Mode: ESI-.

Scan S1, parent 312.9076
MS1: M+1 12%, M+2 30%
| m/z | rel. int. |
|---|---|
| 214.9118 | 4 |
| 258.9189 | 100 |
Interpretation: Likely inorganic or metal-containing ion. A better scan would help confirm this. Eluted at 159 s. Energy setting: 30.

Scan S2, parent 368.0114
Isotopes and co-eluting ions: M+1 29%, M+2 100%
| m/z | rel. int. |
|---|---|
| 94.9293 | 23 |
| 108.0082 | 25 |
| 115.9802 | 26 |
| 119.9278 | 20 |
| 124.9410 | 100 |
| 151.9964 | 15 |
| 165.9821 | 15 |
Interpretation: Likely inorganic or metal-containing ion. A better scan would help confirm this. Eluted at 159 s. Energy setting: 30.

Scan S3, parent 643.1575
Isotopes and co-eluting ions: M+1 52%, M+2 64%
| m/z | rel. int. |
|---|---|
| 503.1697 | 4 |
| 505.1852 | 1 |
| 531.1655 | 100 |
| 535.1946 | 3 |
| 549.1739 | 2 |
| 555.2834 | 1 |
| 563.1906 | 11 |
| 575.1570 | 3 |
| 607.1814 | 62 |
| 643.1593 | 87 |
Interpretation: Neutral losses: HCl to 607.1814, HPO3 to 563.1906. Eluted at 156 s. Energy setting: 30.

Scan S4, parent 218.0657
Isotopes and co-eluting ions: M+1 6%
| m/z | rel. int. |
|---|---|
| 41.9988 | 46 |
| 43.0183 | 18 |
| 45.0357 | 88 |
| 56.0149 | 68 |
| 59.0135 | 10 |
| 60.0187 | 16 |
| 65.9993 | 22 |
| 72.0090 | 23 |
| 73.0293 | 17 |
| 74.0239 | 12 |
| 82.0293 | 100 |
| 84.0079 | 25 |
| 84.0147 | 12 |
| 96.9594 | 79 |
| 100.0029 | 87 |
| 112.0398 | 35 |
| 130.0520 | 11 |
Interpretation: C8H12NO6-; most likely C8H13NO6 as [M-H]-. No structure assigned. Class: Carboxylic acids and derivatives. Eluted at 160 s. Energy setting: 30.
Structure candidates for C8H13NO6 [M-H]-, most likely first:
- CCOC(=O)C(=O)NC(C(=O)O)C(C)O (in silico), p=19%
- other, p=81%
Peak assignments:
- 41.9988 CNO-
- 43.0183 C2H3O-
- 45.0357 C2H5O-
- 56.0149 C2H2NO-
- 59.0135 C2H3O2-
- 65.9993 C3NO-
- 72.0090 C2H2NO2-
- 73.0293 C3H5O2-
- 74.0239 C2H4NO2-
- 82.0293 C4H4NO-
- 84.0079 C3H2NO2-
- 100.0029 C3H2NO3-
- 112.0398 C5H6NO2-
- 130.0520 C5H8NO3- (C3H4O3 lost)

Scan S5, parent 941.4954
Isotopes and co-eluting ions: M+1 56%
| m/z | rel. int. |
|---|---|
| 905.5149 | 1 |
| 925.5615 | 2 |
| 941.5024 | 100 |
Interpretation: Best ion formula, uncertain: C49H79ClO13P-. Another ion of the same compound would help confirm this. Eluted at 155 s. Energy setting: 30.

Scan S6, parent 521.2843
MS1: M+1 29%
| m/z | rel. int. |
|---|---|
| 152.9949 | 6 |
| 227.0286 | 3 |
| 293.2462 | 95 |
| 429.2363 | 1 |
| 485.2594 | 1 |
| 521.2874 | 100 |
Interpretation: C25H46O9P-; most likely C25H47O9P as [M-H]-. No structure assigned. Class: Glycerophospholipids. Eluted at 155 s. Energy setting: 30.
Peak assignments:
- 152.9949 C3H6O5P-
- 293.2462 C19H33O2-
- 521.2874 precursor

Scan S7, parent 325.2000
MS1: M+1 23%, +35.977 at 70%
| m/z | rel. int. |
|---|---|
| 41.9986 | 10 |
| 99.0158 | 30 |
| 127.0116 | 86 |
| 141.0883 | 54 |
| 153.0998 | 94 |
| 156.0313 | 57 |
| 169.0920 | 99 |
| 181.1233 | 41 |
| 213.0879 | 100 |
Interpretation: Best ion formula, uncertain: C18H29O5-. A better scan would help confirm this. Much of the strong signal is not assigned to this ion. Eluted at 151 s. Energy setting: 30.

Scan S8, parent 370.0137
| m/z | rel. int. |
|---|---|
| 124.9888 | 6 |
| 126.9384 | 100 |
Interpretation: Likely inorganic or metal-containing ion. A better scan would help confirm this. Eluted at 159 s. Energy setting: 30.

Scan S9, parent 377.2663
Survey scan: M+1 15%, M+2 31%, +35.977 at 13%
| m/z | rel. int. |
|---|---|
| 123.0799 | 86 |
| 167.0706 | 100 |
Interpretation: Best ion formula, uncertain: C23H37O4-. A better scan would help confirm this. Eluted at 160 s. Energy setting: 30.
Peak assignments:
- 123.0799 C8H11O-
- 167.0706 C9H11O3-

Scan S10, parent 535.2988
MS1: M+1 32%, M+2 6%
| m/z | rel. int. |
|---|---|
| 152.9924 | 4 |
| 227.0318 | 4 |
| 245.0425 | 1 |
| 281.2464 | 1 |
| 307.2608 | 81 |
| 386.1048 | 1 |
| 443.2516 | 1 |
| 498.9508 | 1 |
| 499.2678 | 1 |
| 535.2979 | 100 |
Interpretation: Tentatively the lipid LPG 20:2 (C26H49O9P, [M-H]-). Eluted at 151 s. Energy setting: 30.
Peak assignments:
- 227.0318 C6H12O7P-
- 307.2608 C20H35O2-
- 535.2979 precursor

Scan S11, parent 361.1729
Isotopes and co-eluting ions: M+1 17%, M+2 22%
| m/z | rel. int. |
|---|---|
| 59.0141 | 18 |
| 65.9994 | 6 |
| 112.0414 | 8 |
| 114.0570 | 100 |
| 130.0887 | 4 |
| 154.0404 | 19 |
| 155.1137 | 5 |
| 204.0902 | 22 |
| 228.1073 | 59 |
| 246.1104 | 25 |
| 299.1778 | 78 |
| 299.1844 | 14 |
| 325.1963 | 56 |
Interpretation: Best ion formula, uncertain: C19H25N2O5-. A better scan would help confirm this. Eluted at 153 s. Energy setting: 30.
Peak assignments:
- 59.0141 C2H3O2-
- 65.9994 C3NO-
- 112.0414 C5H6NO2-
- 114.0570 C5H8NO2-
- 130.0887 C6H12NO2-
- 246.1104 C14H16NO3-
- 299.1778 C18H23N2O2- (CH2O3 lost)

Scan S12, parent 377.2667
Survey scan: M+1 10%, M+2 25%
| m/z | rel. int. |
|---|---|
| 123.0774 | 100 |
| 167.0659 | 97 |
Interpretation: Composition C23H37O4-; not identified further. A better scan would help confirm this. Much of the strong signal is not assigned to this ion. Eluted at 159 s. Energy setting: 30.

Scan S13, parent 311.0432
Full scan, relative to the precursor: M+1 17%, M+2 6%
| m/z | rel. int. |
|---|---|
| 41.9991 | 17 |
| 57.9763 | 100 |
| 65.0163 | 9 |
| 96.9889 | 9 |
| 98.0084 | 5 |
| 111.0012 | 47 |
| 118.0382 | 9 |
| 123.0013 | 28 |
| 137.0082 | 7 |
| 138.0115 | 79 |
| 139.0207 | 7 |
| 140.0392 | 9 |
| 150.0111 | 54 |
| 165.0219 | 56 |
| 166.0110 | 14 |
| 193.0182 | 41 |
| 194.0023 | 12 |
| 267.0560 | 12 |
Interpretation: Neutral losses: CO2 to 267.0560. Formula candidates: C11H11N4O5S- (score 0.13, explains 97%). Eluted at 155 s. Energy setting: 30.

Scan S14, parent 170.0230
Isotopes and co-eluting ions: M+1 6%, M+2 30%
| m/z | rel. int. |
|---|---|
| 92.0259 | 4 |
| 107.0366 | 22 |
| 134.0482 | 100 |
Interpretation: Tentatively Adenine, Nc1nc[nH]c2ncnc1-2 (C5H5N5, [M+Cl]-). Eluted at 154 s. Energy setting: 30.
Structure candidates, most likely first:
- Adenine, Nc1nc[nH]c2ncnc1-2 as [M+Cl]-, p=52%
- 6-chloro-6,7-dihydro-3H-purin-2-amine, NC1=NC(Cl)c2[nH]cnc2N1 as [M-H]-, p=12%
- 2-Aminopurine, Nc1ncc2[nH]cnc2n1 as [M+Cl]-, p=7%
- other, p=29%
Peak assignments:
- 92.0259 C4H2N3- (CH3ClN2 lost)
- 107.0366 C4H3N4- (CH2ClN lost)
- 134.0482 C5H4N5- (HCl lost)

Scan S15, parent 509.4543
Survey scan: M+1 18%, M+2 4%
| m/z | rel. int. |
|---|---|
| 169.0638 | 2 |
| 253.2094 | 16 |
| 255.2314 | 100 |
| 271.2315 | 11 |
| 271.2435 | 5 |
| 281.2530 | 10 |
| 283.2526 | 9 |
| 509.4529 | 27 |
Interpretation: Best ion formula, uncertain: C32H61O4-. A better scan would help confirm this. Eluted at 152 s. Energy setting: 30.
Peak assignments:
- 255.2314 C16H31O2-
- 271.2435 C20H31-
- 509.4529 precursor

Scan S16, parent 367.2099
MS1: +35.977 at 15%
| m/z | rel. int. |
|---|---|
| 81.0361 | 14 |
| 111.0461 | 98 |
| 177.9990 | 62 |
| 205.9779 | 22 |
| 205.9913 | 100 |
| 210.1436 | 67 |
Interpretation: Best ion formula, uncertain: C20H31O6-. A better scan would help confirm this. Much of the strong signal is not assigned to this ion. Eluted at 153 s. Energy setting: 30.

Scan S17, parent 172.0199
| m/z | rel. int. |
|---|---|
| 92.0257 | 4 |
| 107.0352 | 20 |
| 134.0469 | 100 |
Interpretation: Best ion formula, uncertain: C5H5ClN5-. What was isolated is the M+2 isotope of that ion. Eluted at 156 s. Energy setting: 30.

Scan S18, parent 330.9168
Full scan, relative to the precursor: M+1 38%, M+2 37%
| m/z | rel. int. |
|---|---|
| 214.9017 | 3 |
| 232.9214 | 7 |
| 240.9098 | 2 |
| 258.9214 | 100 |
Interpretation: Likely metal adduct ion. Eluted at 158 s. Energy setting: 30.

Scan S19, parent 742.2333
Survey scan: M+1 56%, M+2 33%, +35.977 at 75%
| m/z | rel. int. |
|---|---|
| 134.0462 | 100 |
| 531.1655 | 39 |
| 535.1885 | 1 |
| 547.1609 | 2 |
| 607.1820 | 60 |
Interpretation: Formula candidates: C36H40NO16- (score 0.29, explains 100%). Eluted at 158 s. Energy setting: 30.

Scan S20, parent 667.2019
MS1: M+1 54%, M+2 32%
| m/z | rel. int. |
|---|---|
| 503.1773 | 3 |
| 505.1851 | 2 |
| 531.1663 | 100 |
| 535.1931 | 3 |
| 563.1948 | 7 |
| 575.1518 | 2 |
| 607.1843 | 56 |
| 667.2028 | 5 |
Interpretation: Best ion formula, uncertain: C34H35O14-. Eluted at 158 s. Energy setting: 30.
Peak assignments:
- 563.1948 C31H31O10-
- 607.1843 C32H31O12- (C2H4O2 lost)
- 667.2028 precursor

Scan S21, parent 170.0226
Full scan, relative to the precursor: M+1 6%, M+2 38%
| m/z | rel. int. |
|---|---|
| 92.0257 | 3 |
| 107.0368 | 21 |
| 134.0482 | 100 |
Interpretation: Tentatively Adenine, Nc1nc[nH]c2ncnc1-2 (C5H5N5, [M+Cl]-). Eluted at 156 s. Energy setting: 30.
Structure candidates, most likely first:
- Adenine, Nc1nc[nH]c2ncnc1-2 as [M+Cl]-, p=52%
- 6-chloro-6,7-dihydro-3H-purin-2-amine, NC1=NC(Cl)c2[nH]cnc2N1 as [M-H]-, p=12%
- 2-Aminopurine, Nc1ncc2[nH]cnc2n1 as [M+Cl]-, p=7%
- other, p=29%
Peak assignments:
- 107.0368 C4H3N4- (CH2ClN lost)
- 134.0482 C5H4N5- (HCl lost)

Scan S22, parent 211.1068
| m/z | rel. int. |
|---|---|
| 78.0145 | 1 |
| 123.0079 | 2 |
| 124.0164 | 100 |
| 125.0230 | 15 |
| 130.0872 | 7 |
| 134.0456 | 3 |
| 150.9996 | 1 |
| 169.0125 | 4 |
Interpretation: Formula candidates: C10H15N2O3- (score 0.57, explains 75%). The first would be C10H16N2O3 as [M-H]-. Under C10H15N2O3-: main product ions: 130.0872 C6H12NO2-, 125.0230 C6H5O3-. The spectrum may be mixed. Eluted at 154 s. Energy setting: 30.

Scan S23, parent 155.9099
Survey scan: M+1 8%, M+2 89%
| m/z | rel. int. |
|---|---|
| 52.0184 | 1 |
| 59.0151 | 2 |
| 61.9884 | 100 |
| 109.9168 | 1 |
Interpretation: Likely inorganic or metal-containing ion. A better scan would help confirm this. Eluted at 159 s. Energy setting: 30.

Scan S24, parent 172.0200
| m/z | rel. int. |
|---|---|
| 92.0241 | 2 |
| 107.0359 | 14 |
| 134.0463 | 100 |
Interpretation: Best ion formula, uncertain: C5H5ClN5-. What was isolated is the M+2 isotope of that ion. Eluted at 153 s. Energy setting: 30.

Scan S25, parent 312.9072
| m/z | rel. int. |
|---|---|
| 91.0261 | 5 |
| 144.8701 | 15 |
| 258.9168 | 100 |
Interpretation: Likely inorganic or metal-containing ion. A better scan would help confirm this. Eluted at 158 s. Energy setting: 30.

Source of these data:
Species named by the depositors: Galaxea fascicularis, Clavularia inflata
MS platform: ABI Sciex 6600 TripleTOF
Study design: Two symbiotic corals, the stony coral Galaxea fascicularis and the soft coral Clavularia inflata, were exposed to acute heat stress (33 °C for 72 h) or kept at 27 °C. Whole holobiont metabolomes were compared to identify lineage-specific thermal responses.
This injection: treatment: control (27 °C); method: HILIC, negative mode; time: 72 h; material: whole coral holobiont; chromatography: HILIC; ACQUITY UPLC BEH Amide (100 x 2.1mm,1.7um)
Dataset: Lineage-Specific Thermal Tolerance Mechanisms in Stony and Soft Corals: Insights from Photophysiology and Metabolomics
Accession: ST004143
